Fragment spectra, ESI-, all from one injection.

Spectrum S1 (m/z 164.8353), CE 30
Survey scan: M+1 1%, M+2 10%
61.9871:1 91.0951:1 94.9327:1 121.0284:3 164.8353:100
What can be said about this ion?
Reads as inorganic or metal-containing ion. A better scan would help confirm this. Confidence 0.76. Retention time: 0.0 min.

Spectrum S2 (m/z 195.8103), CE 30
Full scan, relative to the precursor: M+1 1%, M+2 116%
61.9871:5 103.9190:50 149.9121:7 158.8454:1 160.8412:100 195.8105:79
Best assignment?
Reads as inorganic or metal-containing ion. A better scan would help confirm this. Confidence 0.78. Retention time: 0.1 min.

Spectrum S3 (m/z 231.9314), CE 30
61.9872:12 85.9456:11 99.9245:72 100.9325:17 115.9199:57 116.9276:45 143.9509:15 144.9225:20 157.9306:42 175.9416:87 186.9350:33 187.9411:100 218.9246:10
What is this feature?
Reads as inorganic or metal-containing ion. Confidence 0.80. Retention time: 0.1 min.

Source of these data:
Organism: Arabidopsis thaliana
MS platform: Thermo Q Exactive HF hybrid Orbitrap
Sample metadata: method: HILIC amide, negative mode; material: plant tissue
Study: Arabidopsis Nit1 knockout metabolomics
